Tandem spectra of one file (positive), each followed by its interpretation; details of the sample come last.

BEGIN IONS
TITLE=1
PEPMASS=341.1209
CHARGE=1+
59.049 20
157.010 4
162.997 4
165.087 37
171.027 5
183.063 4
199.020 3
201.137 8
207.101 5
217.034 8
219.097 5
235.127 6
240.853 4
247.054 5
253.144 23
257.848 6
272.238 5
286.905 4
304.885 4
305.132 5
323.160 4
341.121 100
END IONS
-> Best ion formula, uncertain: C14H22NaO8+. Retention time: 492 s.

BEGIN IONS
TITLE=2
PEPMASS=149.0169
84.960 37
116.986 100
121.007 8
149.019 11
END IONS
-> Likely inorganic or metal-containing ion. Confidence 0.80. Retention time: 410 s.

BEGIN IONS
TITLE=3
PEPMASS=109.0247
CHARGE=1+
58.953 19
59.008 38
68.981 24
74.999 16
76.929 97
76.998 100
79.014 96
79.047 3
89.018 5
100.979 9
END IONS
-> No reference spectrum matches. No formula scored well. Losses from the precursor: CH2O to 79.014, CH4O to 76.998. Retention time: 486 s.

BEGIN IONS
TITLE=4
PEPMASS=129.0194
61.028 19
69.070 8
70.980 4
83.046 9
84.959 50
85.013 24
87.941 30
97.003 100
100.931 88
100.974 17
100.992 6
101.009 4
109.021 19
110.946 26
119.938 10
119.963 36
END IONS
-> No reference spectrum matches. No formula scored well. Retention time: 414 s.

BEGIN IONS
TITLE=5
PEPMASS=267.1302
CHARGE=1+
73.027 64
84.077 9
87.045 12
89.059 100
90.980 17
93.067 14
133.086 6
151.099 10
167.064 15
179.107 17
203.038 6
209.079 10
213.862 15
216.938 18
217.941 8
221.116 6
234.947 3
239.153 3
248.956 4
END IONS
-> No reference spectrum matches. No formula scored well. Retention time: 395 s.

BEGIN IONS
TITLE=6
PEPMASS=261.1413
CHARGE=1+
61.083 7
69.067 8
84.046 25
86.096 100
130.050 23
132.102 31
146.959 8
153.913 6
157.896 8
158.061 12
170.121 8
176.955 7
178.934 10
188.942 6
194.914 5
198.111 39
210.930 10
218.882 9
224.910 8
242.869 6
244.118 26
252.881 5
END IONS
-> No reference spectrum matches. No formula scored well. Retention time: 356 s.

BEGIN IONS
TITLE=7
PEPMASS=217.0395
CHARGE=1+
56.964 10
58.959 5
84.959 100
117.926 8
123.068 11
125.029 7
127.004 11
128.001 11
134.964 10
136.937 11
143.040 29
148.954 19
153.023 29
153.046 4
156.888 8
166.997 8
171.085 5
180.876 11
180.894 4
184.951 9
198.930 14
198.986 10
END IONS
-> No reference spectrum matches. No formula scored well. Losses from the precursor: CH2O2 + H2O to 153.023, C2H2O3 to 143.040. Retention time: 466 s.

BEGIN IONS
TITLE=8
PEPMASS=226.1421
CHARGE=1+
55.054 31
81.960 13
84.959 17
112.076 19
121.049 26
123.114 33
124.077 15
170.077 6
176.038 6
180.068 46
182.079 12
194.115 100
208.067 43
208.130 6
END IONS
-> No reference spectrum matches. No formula scored well. Losses from the precursor: CH4O to 194.115. Retention time: 510 s.

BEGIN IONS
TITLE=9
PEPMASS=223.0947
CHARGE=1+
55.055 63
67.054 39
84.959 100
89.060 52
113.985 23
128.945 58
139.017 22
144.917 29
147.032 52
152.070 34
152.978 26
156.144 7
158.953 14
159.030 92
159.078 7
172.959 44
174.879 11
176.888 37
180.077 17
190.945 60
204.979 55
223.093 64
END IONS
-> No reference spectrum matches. No formula scored well. Retention time: 404 s.

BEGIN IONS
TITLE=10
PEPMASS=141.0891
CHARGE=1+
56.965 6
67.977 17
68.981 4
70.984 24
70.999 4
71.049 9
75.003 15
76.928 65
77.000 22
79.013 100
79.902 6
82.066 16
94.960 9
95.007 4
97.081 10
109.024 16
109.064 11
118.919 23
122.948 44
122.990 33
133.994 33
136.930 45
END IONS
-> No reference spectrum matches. No formula scored well. Losses from the precursor: CH4O to 109.064. Retention time: 419 s.

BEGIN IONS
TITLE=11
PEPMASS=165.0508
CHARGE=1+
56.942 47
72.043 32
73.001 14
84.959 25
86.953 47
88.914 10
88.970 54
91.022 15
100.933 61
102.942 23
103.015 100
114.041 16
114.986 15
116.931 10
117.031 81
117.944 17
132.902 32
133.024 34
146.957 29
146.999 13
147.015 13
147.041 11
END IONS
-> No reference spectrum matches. No formula scored well. Losses from the precursor: H2O to 147.041, CH4O to 133.024. Retention time: 486 s.

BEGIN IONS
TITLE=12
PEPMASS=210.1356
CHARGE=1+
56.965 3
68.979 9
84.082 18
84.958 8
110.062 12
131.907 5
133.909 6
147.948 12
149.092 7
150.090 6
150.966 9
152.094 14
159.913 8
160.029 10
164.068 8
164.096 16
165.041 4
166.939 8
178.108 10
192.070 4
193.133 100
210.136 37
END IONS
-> Tentatively minoxidil, N=c1nc(N2CCCCC2)cc(N)n1O or a related isomer (C9H15N5O, [M+H]+). Likely class: Organonitrogen compounds. Confidence 0.61. Retention time: 446 s.
Structure candidates for C9H15N5O [M+H]+, most likely first: 0.50 minoxidil, N=c1nc(N2CCCCC2)cc(N)n1O; 0.50 none of these
Annotated peaks: 152.094 = C6H10N5+; 178.108 = C8H12N5+; 210.136 = C9H16N5O+ precursor

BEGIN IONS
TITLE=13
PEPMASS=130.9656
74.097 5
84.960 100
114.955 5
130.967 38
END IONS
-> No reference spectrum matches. No formula scored well. Losses from the precursor: CH2O2 to 84.960. Retention time: 346 s.

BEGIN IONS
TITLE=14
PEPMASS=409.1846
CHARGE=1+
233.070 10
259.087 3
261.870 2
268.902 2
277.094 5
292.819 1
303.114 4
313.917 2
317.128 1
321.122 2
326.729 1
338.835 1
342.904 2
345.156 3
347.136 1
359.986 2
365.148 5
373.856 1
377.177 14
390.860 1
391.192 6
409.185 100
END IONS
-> Ion formula C16H34KO9+; adduct and structure open. Another ion of the same compound would help confirm this. Retention time: 450 s.

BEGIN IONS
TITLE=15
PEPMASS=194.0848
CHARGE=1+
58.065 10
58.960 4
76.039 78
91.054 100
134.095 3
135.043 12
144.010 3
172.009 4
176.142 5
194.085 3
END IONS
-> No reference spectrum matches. Formula candidates: C7H16NO3S+, score 0.86. If right, neutral C7H15NO3S, [M+H]+. Assuming C7H16NO3S+: fragments: 91.054 C7H7+, 76.039 C2H6NO2+, 58.065 C3H8N+. Retention time: 426 s.

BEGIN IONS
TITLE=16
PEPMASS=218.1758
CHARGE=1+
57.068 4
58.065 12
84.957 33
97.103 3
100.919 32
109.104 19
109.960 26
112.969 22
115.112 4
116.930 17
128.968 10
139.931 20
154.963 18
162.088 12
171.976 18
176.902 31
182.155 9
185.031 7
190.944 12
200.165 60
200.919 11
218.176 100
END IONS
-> C11H24NO3+; most likely C11H23NO3 as [M+H]+. No structure assigned. Some main peaks are unassigned, so the spectrum may be mixed. Retention time: 405 s.

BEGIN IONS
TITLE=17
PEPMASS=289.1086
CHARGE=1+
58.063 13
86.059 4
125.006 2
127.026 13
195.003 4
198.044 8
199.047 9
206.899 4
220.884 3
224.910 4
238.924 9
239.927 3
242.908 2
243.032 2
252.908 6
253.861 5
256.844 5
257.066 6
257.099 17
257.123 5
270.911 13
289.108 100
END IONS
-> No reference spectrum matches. No formula scored well. Losses from the precursor: C3H9NO2 to 198.044. Retention time: 347 s.

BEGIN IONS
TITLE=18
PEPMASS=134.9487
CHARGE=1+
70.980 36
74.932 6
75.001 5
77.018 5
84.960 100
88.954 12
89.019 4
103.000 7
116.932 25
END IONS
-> Likely inorganic or metal-containing ion. Confidence 0.80. Retention time: 341 s.

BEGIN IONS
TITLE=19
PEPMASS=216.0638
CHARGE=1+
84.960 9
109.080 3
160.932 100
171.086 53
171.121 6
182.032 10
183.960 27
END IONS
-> Ion formula C10H11NNaO3+; adduct and structure open. Another ion of the same compound would help confirm this. Some main peaks are unassigned, so the spectrum may be mixed. Retention time: 425 s.

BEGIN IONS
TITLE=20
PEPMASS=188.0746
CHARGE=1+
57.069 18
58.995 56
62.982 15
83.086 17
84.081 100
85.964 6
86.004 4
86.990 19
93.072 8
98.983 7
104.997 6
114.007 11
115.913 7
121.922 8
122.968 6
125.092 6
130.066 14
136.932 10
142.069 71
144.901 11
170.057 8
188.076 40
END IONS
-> C8H14NO2S+; most likely C8H13NO2S as [M+H]+. No structure assigned. A better scan would help confirm this. Confidence 0.74. Retention time: 439 s.
Annotated peaks: 57.069 = C4H9+; 58.995 = C2H3S+; 83.086 = C6H11+; 84.081 = C5H10N+; 86.990 = C3H3OS+; 142.069 = C7H12NS+; 188.076 = C8H14NO2S+ precursor

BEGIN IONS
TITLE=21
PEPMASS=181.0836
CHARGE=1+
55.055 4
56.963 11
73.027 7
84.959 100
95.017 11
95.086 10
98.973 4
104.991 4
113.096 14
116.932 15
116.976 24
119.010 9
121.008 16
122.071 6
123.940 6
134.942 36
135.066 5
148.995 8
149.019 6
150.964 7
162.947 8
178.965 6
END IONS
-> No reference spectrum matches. No formula scored well. Retention time: 491 s.

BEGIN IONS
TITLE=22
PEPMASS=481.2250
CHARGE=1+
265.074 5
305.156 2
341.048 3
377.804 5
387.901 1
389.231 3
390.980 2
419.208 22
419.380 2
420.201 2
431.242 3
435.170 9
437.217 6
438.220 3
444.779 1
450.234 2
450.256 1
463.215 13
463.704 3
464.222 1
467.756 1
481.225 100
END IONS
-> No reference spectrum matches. Formula candidates: C26H30FN4O4+, score 0.16. Losses from the precursor: H2O to 463.215. Retention time: 451 s.

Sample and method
Sample origin: Mus musculus
Mass spectrometer: 6545 Q-TOF LC/MS
Study design: Bronchoalveolar lavage fluid from mice with or without induced acute respiratory distress syndrome (ARDS) was profiled by untargeted LC-MS/MS. ARDS mice received sham, LPS, or engineered extracellular vesicles (IL4 or IL10) treatments, compared with healthy controls.
Material: bronchoalveolar lavage fluid
Extract: chloroform-methanol-water (1:3:1)
Health: ARDS
Latitude and longitude as deposited: 40.00 N, 83.02 W
Treatment: ARDS, LPS
Study: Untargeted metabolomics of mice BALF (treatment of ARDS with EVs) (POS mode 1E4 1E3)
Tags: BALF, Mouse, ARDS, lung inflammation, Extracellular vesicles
